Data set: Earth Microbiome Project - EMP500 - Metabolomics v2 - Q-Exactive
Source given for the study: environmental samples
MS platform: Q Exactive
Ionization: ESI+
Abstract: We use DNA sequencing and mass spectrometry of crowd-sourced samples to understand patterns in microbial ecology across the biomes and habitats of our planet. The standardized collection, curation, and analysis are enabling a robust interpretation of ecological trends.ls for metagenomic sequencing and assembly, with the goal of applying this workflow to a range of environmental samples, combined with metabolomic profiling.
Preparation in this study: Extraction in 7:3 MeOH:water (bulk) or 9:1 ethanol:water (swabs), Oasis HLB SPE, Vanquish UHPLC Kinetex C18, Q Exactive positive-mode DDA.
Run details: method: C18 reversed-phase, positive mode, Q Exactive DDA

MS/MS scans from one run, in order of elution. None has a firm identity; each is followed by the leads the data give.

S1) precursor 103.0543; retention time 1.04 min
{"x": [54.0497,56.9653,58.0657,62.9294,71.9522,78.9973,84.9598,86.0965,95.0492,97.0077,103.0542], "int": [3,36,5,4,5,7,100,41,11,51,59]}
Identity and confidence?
Not annotated.

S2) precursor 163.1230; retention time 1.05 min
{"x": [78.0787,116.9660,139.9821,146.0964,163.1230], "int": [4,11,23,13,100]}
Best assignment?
Likely formula C10H14N2 ([M+H]+, ion C10H15N2+).

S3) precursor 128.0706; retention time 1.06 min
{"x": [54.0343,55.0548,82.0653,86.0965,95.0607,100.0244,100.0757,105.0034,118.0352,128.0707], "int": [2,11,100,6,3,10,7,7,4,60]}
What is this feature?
Likely formula C6H9NO2 ([M+H]+, ion C6H10NO2+). Estimated probability 0.81.
Candidates for C6H9NO2 [M+H]+, with the chance of each: 2,3,4,5-tetrahydropyridine-2-carboxylic acid, O=C(O)C1CCCC=N1: 0.14; other: 0.86

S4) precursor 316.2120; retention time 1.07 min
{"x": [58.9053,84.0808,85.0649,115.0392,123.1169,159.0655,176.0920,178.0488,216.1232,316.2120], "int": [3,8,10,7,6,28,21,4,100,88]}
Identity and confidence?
[M+H]+ of C16H29NO5; best candidate, uncertain: COC(=O)CCC(=O)OCCN1C(C)(C)CC(O)CC1(C)C. Estimated probability 0.65.
Candidates for C16H29NO5 [M+H]+, with the chance of each: COC(=O)CCC(=O)OCCN1C(C)(C)CC(O)CC1(C)C: 0.65; C=C(CC(=O)OC)OOCCN1C(C)(C)CC(O)CC1(C)C: 0.06; COC(=O)CCC(=O)OCCN1C(C)(C)CCC(O)C1(C)C: 0.03; other: 0.26

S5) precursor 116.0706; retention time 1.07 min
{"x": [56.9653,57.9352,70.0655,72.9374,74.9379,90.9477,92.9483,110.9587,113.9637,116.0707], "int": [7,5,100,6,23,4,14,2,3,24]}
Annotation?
Likely Proline, O=C(O)C1CCCN1 (C5H9NO2, [M+H]+). Likely class: Carboxylic acids and derivatives. Estimated probability 0.80.
Candidates for C5H9NO2 [M+H]+, with the chance of each: Proline, O=C(O)C1CCCN1: 0.80; other: 0.20

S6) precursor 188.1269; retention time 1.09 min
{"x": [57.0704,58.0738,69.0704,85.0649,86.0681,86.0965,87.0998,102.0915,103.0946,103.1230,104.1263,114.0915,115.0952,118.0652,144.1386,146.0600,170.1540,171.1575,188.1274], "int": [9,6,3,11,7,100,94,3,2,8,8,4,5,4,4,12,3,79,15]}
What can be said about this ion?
Best ion formula, uncertain: C12H15N2+. What was isolated is the M+1 isotope of that ion.

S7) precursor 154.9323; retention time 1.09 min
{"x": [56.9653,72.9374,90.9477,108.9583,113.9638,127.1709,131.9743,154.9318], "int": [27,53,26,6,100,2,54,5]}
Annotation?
Reads as inorganic or metal-containing ion. Estimated probability 0.80.

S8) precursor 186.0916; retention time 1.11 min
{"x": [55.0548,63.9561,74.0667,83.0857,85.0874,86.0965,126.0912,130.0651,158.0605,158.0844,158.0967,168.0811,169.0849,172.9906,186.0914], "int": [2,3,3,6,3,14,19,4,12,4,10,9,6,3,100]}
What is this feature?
Best ion formula, uncertain: C12H12NO+.

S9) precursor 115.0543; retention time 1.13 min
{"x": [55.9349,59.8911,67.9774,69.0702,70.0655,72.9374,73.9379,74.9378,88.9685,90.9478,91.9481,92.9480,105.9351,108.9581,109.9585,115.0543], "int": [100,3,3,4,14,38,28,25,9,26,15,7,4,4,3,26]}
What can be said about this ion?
Reads as inorganic or metal-containing ion. Estimated probability 0.80.

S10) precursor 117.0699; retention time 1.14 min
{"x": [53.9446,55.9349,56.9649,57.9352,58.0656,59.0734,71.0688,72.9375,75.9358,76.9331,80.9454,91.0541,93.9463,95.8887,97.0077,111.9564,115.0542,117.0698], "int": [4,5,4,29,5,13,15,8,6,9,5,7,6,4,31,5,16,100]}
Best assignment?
Best ion formula, uncertain: C9H9+.

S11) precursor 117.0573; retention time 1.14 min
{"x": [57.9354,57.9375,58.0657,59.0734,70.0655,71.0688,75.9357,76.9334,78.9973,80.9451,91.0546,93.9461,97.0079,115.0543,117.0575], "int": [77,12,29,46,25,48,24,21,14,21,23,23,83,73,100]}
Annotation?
No confident match or formula.

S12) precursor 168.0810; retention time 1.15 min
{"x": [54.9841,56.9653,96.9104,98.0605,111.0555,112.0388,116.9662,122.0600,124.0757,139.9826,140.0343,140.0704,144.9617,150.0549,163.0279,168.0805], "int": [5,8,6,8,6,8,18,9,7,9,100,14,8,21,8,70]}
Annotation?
Best ion formula, uncertain: C12H10N+. This ion alone may not settle the call.

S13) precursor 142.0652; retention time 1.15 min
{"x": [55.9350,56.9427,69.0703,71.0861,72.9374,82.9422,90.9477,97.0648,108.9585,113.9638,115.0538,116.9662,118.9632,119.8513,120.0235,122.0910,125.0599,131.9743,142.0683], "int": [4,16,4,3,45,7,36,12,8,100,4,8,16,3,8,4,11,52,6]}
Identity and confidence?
Reads as inorganic or metal-containing ion. Estimated probability 0.80.

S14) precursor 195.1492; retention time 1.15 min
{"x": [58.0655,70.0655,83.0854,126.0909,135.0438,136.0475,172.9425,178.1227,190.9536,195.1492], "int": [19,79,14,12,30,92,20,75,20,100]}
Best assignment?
Ion formula C11H19N2O+; adduct and structure open. Estimated probability 0.99.

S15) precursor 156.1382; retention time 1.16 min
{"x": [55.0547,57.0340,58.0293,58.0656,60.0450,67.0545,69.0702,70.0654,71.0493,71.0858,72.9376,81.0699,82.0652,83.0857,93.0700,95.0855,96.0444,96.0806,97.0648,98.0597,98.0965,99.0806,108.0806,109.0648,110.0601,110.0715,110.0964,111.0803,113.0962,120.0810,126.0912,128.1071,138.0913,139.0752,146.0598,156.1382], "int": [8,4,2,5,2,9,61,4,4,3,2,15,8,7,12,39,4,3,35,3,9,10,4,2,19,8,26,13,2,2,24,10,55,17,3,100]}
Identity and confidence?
Best ion formula, uncertain: C9H18NO+. Estimated probability 0.53.

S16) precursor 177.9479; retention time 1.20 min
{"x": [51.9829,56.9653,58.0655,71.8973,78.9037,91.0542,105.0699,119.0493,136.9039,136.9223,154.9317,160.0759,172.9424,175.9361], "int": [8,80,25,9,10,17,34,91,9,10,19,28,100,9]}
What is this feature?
Not annotated.
